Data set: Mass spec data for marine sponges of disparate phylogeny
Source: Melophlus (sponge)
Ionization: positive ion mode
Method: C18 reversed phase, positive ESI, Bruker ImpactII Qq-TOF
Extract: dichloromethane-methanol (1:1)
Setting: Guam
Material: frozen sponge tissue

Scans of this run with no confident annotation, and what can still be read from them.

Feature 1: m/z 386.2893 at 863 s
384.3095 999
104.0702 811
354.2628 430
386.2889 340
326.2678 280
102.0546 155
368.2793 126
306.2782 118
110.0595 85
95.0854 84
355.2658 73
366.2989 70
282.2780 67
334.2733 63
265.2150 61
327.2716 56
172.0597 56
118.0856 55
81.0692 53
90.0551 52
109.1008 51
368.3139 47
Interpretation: Likely formula C21H39NO5 ([M+H]+, ion C21H40NO5+). (p = 0.79).
Fragment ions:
- 81.0692 C6H9+
- 90.0551 C3H8NO2+
- 95.0854 C7H11+
- 102.0546 C4H8NO2+
- 104.0702 C4H10NO2+
- 109.1008 C8H13+
- 110.0595 C6H8NO+
- 118.0856 C5H12NO2+
- 172.0597 C7H10NO4+
- 265.2150 C17H29O2+
- 282.2780 C18H36NO+
- 306.2782 C20H36NO+
- 326.2678 C19H36NO3+
- 354.2628 C20H36NO4+
- 368.2793 C21H38NO4+
- 386.2889 C21H40NO5+ (precursor)

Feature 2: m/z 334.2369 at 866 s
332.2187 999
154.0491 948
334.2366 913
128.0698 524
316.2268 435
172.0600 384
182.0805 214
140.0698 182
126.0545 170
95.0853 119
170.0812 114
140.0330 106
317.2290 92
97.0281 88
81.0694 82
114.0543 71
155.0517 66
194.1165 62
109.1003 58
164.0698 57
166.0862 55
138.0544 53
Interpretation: Likely formula C20H31NO3 ([M+H]+, ion C20H32NO3+). (p = 0.80).
Fragment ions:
- 81.0694 C6H9+
- 95.0853 C7H11+
- 97.0281 C5H5O2+
- 109.1003 C8H13+
- 114.0543 C5H8NO2+
- 126.0545 C6H8NO2+
- 128.0698 C6H10NO2+
- 138.0544 C7H8NO2+
- 140.0698 C7H10NO2+
- 154.0491 C7H8NO3+
- 164.0698 C9H10NO2+
- 166.0862 C9H12NO2+
- 170.0812 C8H12NO3+
- 182.0805 C9H12NO3+
- 194.1165 C11H16NO2+
- 316.2268 C20H30NO2+
- 334.2366 C20H32NO3+ (precursor)

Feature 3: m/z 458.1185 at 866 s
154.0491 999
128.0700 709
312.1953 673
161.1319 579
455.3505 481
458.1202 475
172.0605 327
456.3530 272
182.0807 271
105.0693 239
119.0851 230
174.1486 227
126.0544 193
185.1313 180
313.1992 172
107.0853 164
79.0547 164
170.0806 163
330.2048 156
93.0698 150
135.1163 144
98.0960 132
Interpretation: By mass alone: 161.1319 C12H17+, 135.1163 C10H15+, 119.0851 C9H11+, 107.0853 C8H11+, 105.0693 C8H9+, 98.0960 C6H12N+, 93.0698 C7H9+, 79.0547 C6H7+.

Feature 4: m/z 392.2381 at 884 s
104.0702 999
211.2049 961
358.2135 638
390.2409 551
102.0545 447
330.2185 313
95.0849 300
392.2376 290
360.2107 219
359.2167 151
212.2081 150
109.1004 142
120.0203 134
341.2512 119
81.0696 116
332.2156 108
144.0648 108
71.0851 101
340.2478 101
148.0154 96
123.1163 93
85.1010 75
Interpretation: Mass differences fit CH4O to 360.2107. By mass alone: 144.0648 C6H10NO3+, 123.1163 C9H15+, 109.1004 C8H13+, 104.0702 C4H10NO2+, 102.0545 C4H8NO2+, 95.0849 C7H11+, 85.1010 C6H13+, 81.0696 C6H9+, 71.0851 C5H11+.

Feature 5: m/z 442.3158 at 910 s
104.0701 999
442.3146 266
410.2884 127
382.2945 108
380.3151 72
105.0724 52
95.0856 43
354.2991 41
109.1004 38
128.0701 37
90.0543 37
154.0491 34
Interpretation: Best ion formula, uncertain: C24H44NO6+. (p = 0.81).
Fragment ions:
- 95.0856 C7H11+
- 104.0701 C4H10NO2+
- 354.2991 C21H40NO3+
- 380.3151 C23H42NO3+
- 382.2945 C22H40NO4+
- 410.2884 C23H40NO5+
- 442.3146 C24H44NO6+ (precursor)

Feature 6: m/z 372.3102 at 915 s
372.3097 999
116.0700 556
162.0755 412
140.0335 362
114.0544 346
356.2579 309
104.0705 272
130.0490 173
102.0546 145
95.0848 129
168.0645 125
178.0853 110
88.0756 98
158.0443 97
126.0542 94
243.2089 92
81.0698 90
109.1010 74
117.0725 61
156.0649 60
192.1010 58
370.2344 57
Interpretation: Best ion formula, uncertain: C21H42NO4+. This ion alone may not settle the call. (p = 0.59).
Fragment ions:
- 81.0698 C6H9+
- 88.0756 C4H10NO+
- 95.0848 C7H11+
- 102.0546 C4H8NO2+
- 104.0705 C4H10NO2+
- 109.1010 C8H13+
- 114.0544 C5H8NO2+
- 116.0700 C5H10NO2+
- 126.0542 C6H8NO2+
- 130.0490 C5H8NO3+
- 156.0649 C7H10NO3+
- 162.0755 C6H12NO4+
- 372.3097 C21H42NO4+ (precursor)

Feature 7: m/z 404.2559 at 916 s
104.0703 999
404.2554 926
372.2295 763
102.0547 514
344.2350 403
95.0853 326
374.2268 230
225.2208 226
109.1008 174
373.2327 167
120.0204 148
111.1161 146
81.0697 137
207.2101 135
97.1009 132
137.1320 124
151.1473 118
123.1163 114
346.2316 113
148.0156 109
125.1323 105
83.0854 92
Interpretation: Candidate ion formulas, none certain: C20H39NO5P+ (87% of fragment height). Mass differences fit CH4O to 372.2295, C2H4O2 to 344.2350. By mass alone: 151.1473 C11H19+, 137.1320 C10H17+, 125.1323 C9H17+, 123.1163 C9H15+, 111.1161 C8H15+, 109.1008 C8H13+, 104.0703 C4H10NO2+, 102.0547 C4H8NO2+, 97.1009 C7H13+, 95.0853 C7H11+, 83.0854 C6H11+, 81.0697 C6H9+.

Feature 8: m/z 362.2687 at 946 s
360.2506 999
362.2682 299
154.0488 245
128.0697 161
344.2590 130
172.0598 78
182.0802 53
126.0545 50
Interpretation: The ion is C22H36NO3+. This scan alone may not settle the call.
